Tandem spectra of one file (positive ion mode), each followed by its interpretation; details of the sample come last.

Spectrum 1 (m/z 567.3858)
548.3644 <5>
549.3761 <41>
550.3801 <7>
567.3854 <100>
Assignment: Losses from the precursor: H2O to 549.3761. Ranked ion formulas (unconfirmed): C30H56NaO8+ (63% of fragment height). Top candidate: [M+Na]+ of C30H56O8. Retention 4.9 min.

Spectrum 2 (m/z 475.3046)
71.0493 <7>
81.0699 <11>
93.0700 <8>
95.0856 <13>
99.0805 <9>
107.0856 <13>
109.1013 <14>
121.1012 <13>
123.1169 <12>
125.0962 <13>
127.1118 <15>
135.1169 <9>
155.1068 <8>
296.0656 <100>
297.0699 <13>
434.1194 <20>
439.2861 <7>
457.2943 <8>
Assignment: Best ion formula, uncertain: C28H43O6+. Retention 4.9 min.

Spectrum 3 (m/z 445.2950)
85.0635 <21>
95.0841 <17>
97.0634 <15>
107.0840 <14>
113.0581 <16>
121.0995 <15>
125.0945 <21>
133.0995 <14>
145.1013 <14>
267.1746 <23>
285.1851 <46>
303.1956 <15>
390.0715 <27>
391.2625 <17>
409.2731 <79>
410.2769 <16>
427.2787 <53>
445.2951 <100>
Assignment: Ion formula C27H41O5+; adduct and structure open. A better scan would help confirm this. Retention 4.9 min.

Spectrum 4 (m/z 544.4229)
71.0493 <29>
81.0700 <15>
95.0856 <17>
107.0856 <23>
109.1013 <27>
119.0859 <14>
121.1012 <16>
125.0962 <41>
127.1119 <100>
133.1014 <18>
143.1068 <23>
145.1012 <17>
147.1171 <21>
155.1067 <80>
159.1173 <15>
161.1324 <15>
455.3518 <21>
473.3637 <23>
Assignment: By mass alone: 161.1324 C12H17+, 159.1173 C12H15+, 155.1067 C9H15O2+, 147.1171 C11H15+, 145.1012 C11H13+, 143.1068 C8H15O2+, 133.1014 C10H13+, 127.1119 C8H15O+, 125.0962 C8H13O+, 119.0859 C9H11+, 109.1013 C8H13+, 107.0856 C8H11+, 95.0856 C7H11+, 81.0700 C6H9+, 71.0493 C4H7O+. Retention 5.0 min.

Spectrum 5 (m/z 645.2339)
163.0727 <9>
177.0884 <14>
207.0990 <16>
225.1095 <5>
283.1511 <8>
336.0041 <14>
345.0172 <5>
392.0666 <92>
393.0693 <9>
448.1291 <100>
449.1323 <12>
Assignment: Best ion formula, uncertain: C33H39O13+. What was isolated is the M+2 isotope of that ion. Retention 5.0 min.

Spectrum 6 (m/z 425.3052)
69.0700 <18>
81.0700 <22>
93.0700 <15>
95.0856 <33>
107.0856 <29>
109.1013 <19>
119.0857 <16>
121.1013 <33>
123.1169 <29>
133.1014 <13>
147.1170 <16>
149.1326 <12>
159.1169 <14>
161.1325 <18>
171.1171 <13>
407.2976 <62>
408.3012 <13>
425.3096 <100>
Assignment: By mass alone: 171.1171 C13H15+, 161.1325 C12H17+, 159.1169 C12H15+, 149.1326 C11H17+, 147.1170 C11H15+, 133.1014 C10H13+, 123.1169 C9H15+, 119.0857 C9H11+, 109.1013 C8H13+, 107.0856 C8H11+, 95.0856 C7H11+, 93.0700 C7H9+, 81.0700 C6H9+, 69.0700 C5H9+. Retention 5.0 min.

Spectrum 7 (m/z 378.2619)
81.0700 <5> = C6H9+
95.0856 <6> = C7H11+
107.0855 <7> = C8H11+
109.1012 <5> = C8H13+
119.0856 <6> = C9H11+
121.1012 <6>
133.1012 <5> = C10H13+
145.1013 <7> = C11H13+
159.1168 <5> = C12H15+
187.1484 <5> = C14H19+
190.0863 <7>
220.1696 <8> = C14H22NO+
228.1383 <12>
264.1570 <6> = C13H23NNaO3+
343.1908 <5>
359.2242 <6>
360.1823 <6>
378.2630 <100> = C20H37NNaO4+ (precursor)
Assignment: Best ion formula, uncertain: C20H37NNaO4+. Another ion of the same compound would help confirm this. Retention 5.0 min.

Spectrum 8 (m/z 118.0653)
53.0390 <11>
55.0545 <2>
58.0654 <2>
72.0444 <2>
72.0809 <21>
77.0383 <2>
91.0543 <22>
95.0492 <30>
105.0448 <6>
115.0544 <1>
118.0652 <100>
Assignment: Best ion formula, uncertain: C8H8N+. Retention 5.1 min.

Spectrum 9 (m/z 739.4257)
71.0493 <41> = C4H7O+
85.0285 <100> = C4H5O2+
85.0648 <9> = C5H9O+
109.1013 <9> = C8H13+
111.0441 <7> = C6H7O2+
113.0598 <8> = C6H9O2+
121.1013 <7>
127.0391 <9> = C6H7O3+
129.0547 <47> = C6H9O3+
147.0653 <18> = C6H11O4+
147.1169 <9> = C11H15+
157.1013 <18> = C12H13+
159.1169 <7> = C12H15+
253.1953 <63> = C19H25+
254.1988 <9>
271.2059 <23> = C19H27O+
579.3168 <9> = C31H47O10+
721.4153 <18> = C39H61O12+
Assignment: [M+H]+ of C39H62O13; a weak lead is CC1OC(OC2C(OC3CCC4(C)C(=CCC5C4CCC4(C)C5CC5OC6(CCC(CO)CO6)C(C)C54)C3)OC(CO)C(O)C2O)C(O)C(O)C1O or something close to it. Class: Steroids and steroid derivatives. Retention 5.1 min.

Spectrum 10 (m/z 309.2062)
81.0700 <54> = C6H9+
95.0855 <36> = C7H11+
97.1013 <28> = C7H13+
107.0856 <32> = C8H11+
109.0648 <30> = C7H9O+
119.0856 <37> = C9H11+
121.1013 <37>
122.0728 <39> = C8H10O+•
125.0962 <30> = C8H13O+
147.0803 <27> = C10H11O+
157.0650 <31> = C11H9O+
212.9719 <88>
226.9512 <63>
230.9825 <100>
253.9983 <33>
273.1864 <57>
291.1716 <33>
291.1960 <91> = C18H27O3+
Assignment: Ion formula C18H29O4+; adduct and structure open. Retention 5.1 min.

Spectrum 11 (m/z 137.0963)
67.0544 <12> = C5H7+
69.0336 <2> = C4H5O+
79.0543 <4> = C6H7+
81.0336 <2> = C5H5O+
81.0700 <8> = C6H9+
91.0543 <13> = C7H7+
93.0700 <10> = C7H9+
95.0492 <7> = C6H7O+
95.0856 <8> = C7H11+
109.0285 <11>
109.0649 <7> = C7H9O+
109.1013 <7> = C8H13+
110.0603 <2>
119.0492 <3>
119.0857 <5> = C9H11+
120.0445 <12>
127.0390 <16>
137.0962 <100> = C9H13O+ (precursor)
Assignment: Ion formula C9H13O+; adduct and structure open. Retention 5.1 min.

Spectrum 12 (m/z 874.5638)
86.0964 <71> = C5H12N+
128.0706 <18> = C6H10NO2+
136.0758 <18> = C8H10NO+
199.1805 <56> = C11H23N2O+
227.1754 <100> = C12H23N2O2+
228.1788 <7>
249.1597 <10> = C14H21N2O2+
267.2432 <10> = C16H31N2O+
277.1547 <11> = C15H21N2O3+
295.2380 <15> = C17H31N2O2+
340.2592 <36> = C18H34N3O3+
390.2386 <9> = C21H32N3O4+
425.3485 <7> = C23H45N4O3+
453.3434 <12>
503.3227 <6>
566.4273 <7>
729.4903 <13> = C39H65N6O7+
874.5632 <10> = C45H76N7O10+ (precursor)
Assignment: Best ion formula, uncertain: C45H76N7O10+. Retention 5.1 min.

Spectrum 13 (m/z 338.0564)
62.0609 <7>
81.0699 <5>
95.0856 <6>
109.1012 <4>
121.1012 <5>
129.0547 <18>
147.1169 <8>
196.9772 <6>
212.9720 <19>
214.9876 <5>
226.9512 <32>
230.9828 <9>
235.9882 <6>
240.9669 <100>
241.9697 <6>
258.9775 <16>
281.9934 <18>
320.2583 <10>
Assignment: Reads as inorganic or metal-containing ion. Retention 5.1 min.

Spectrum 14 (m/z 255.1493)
134.0601 <38> = C8H8NO+
148.0757 <26> = C9H10NO+
196.0759 <2> = C13H10NO+
240.1258 <17> = C15H16N2O+•
255.1493 <100> = C16H19N2O+ (precursor)
Assignment: [M+H]+ of C16H18N2O; best candidate, uncertain: N,N-dimethyl-4-[4-(methylamino)benzoyl]aniline, CNc1ccc(C(=O)c2ccc(N(C)C)cc2)cc1. Class: Benzene and substituted derivatives. Retention 5.1 min.
Possible structures for C16H18N2O [M+H]+ (probability): N,N-dimethyl-4-[4-(methylamino)benzoyl]aniline, CNc1ccc(C(=O)c2ccc(N(C)C)cc2)cc1 0.64; something else 0.36

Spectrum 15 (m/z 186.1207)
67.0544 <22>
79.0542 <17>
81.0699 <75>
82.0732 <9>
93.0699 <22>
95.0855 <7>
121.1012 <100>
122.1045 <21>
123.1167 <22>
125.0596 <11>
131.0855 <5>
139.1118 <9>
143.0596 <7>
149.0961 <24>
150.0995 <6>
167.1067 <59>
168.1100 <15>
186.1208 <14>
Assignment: Likely formula C10H16O3 ([M+H]+, ion C10H17O3+). What was isolated is the M+1 isotope of that ion. Retention 5.2 min.

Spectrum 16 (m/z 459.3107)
69.0701 <52> = C5H9+
81.0700 <62> = C6H9+
83.0856 <48> = C6H11+
93.0700 <34> = C7H9+
95.0856 <75> = C7H11+
107.0856 <53> = C8H11+
109.1013 <60> = C8H13+
119.0856 <35> = C9H11+
121.1013 <53>
123.1169 <100> = C9H15+
125.0962 <41> = C8H13O+
127.1118 <55> = C8H15O+
133.1013 <35> = C10H13+
135.1169 <34> = C10H15+
147.1170 <35> = C11H15+
371.0060 <34>
423.2973 <36>
441.3093 <61>
Assignment: Likely formula C28H42O5 ([M+H]+, ion C28H43O5+). Retention 5.2 min.

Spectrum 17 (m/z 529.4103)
71.0492 <37> = C4H7O+
95.0856 <15> = C7H11+
107.0856 <20> = C8H11+
109.1012 <33> = C8H13+
121.1012 <18>
125.0962 <68> = C8H13O+
127.1118 <100> = C8H15O+
133.1012 <13> = C10H13+
135.1169 <20> = C10H15+
147.1169 <22> = C11H15+
155.1067 <42> = C9H15O2+
159.1169 <16> = C12H15+
165.1275 <21> = C11H17O+
183.1382 <27> = C11H19O2+
201.1638 <21> = C15H21+
211.1690 <15> = C13H23O2+
439.3570 <24> = C30H47O2+
457.3676 <18> = C30H49O3+
Assignment: Likely formula C30H56O7 ([M+H]+, ion C30H57O7+). Retention 5.2 min.

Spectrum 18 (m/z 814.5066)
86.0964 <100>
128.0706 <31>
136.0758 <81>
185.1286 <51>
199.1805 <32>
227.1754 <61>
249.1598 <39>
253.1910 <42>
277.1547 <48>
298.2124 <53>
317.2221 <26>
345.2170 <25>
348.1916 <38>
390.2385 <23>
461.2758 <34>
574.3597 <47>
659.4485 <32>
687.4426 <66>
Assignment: By mass alone: 136.0758 C8H10NO+, 128.0706 C6H10NO2+, 86.0964 C5H12N+. Commonly read as 136.0758 (tyrosine immonium), 86.0964 (leucine or isoleucine immonium), though other structures fit. Retention 5.2 min.

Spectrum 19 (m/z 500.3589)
81.0699 <45> = C6H9+
86.0964 <38> = C5H12N+
95.0855 <53> = C7H11+
107.0856 <51> = C8H11+
109.1012 <45> = C8H13+
121.1012 <58>
123.1169 <37> = C9H15+
125.0962 <62> = C8H13O+
127.1117 <50> = C8H15O+
133.1013 <52> = C10H13+
147.1170 <46> = C11H15+
155.1067 <39> = C9H15O2+
165.1274 <46> = C11H17O+
275.0916 <41>
411.2908 <41> = C27H39O3+
429.3003 <100> = C27H41O4+
447.3104 <99> = C27H43O5+
465.3206 <64> = C27H45O6+
Assignment: Best ion formula, uncertain: C27H50NO7+. Retention 5.2 min.

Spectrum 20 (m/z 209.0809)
81.0699 <7> = C6H9+
93.0699 <8> = C7H9+
95.0856 <7> = C7H11+
109.1013 <8> = C8H13+
121.1012 <29>
123.0380 <6>
123.0805 <6> = C8H11O+
125.0598 <8> = C7H9O2+
149.0962 <11>
151.0390 <8> = C8H7O3+
154.0499 <15>
156.0802 <7>
163.0753 <6> = C10H11O2+
167.0704 <7> = C9H11O3+
167.1067 <29>
191.0703 <11> = C11H11O3+
191.1795 <6>
209.0807 <100> = C11H13O4+ (precursor)
Assignment: Likely formula C11H12O4 ([M+H]+, ion C11H13O4+). Retention 5.2 min.

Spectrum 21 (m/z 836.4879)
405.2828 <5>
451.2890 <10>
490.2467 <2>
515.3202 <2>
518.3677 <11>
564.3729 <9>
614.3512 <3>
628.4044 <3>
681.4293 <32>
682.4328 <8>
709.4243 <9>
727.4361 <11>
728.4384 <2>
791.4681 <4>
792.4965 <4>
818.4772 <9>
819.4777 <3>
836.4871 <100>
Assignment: Losses from the precursor: H2O to 818.4772, CO2 to 792.4965, CH3NO to 791.4681. Retention 5.2 min.

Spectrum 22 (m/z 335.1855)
67.0544 <9> = C5H7+
69.0700 <6> = C5H9+
81.0699 <6> = C6H9+
93.0700 <15> = C7H9+
95.0492 <5> = C6H7O+
95.0856 <7> = C7H11+
107.0856 <8> = C8H11+
109.1012 <7> = C8H13+
111.0805 <23> = C7H11O+
119.0857 <5> = C9H11+
121.0285 <100> = C7H5O2+
121.1012 <7>
125.0961 <6> = C8H13O+
129.0910 <17> = C7H13O2+
139.0391 <22> = C7H7O3+
188.1071 <23>
189.1104 <5>
238.9717 <5>
Assignment: Likely formula C19H26O5 ([M+H]+, ion C19H27O5+). Retention 5.3 min.

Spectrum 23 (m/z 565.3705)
225.1097 <4> = C10H18NaO4+
345.2399 <2> = C20H34NaO3+
347.2192 <2> = C19H32NaO4+
529.3499 <4>
546.3480 <2>
547.3607 <43> = C30H52NaO7+
548.3641 <8>
565.3701 <100> = C30H54NaO8+ (precursor)
Assignment: Likely formula C30H54O8 ([M+Na]+, ion C30H54NaO8+). Retention 5.3 min.

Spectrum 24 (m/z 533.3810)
81.0699 <2> = C6H9+
85.0648 <1> = C5H9O+
95.0855 <2> = C7H11+
109.1013 <1> = C8H13+
121.1012 <2>
173.0811 <3> = C8H13O4+
184.0734 <2> = C9H12O4+•
272.0806 <4>
282.1664 <2>
291.1709 <2>
353.2707 <1>
363.2513 <2> = C20H36NaO4+
364.2548 <2>
365.2659 <16> = C20H38NaO4+
366.2692 <2>
492.2634 <5>
515.3094 <1>
533.3824 <100> = C30H54NaO6+ (precursor)
Assignment: Best ion formula, uncertain: C30H54NaO6+. Another ion of the same compound would help confirm this. Retention 5.3 min.

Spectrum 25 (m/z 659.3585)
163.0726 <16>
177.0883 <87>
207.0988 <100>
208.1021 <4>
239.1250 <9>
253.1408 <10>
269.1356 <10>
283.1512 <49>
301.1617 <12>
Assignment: Ranked ion formulas (unconfirmed): C35H56NaO8S+ (91% of fragment height). Retention 5.3 min.

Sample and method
Sample origin: Alternaria
Acquired on: Q Exactive
Time: 3 weeks
Extract: ethyl acetate
Material: fungal culture extract
Method: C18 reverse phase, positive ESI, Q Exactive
Title: Chemical and Genetic Fungal Diversity
